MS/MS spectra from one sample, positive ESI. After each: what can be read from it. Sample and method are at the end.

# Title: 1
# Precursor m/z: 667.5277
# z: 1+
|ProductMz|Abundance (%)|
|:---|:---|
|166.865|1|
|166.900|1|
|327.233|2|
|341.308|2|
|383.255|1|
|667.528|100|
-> The ion is C41H72NaO5+. This ion alone may not settle the call. RT = 17.0 min Energy setting: 32.

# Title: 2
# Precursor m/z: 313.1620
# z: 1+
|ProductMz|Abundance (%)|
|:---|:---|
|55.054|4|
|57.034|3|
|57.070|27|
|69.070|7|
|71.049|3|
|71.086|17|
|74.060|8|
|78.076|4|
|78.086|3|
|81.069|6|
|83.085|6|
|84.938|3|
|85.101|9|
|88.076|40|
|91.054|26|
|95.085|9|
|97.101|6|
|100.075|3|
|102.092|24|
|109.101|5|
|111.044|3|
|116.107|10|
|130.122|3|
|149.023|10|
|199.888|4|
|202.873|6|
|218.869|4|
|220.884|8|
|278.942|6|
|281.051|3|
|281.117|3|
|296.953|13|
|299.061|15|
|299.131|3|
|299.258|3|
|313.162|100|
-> Tentative composition C14H26NaO6+. The call may need more than this one scan. The spectrum may be mixed. RT = 17.0 min Energy setting: 32.

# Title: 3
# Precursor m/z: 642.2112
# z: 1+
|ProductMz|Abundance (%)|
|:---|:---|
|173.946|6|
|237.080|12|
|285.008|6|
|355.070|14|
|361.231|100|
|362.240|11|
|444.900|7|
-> Reads as siloxane background ion. A better scan would help confirm this. RT = 17.0 min Energy setting: 32.

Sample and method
Acquired on: Thermo Q Exactive HF-X Orbitrap
Study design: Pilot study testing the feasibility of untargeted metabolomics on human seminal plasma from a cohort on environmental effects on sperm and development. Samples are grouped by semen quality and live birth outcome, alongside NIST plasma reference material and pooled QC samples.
Run type: pooled QC
Sample: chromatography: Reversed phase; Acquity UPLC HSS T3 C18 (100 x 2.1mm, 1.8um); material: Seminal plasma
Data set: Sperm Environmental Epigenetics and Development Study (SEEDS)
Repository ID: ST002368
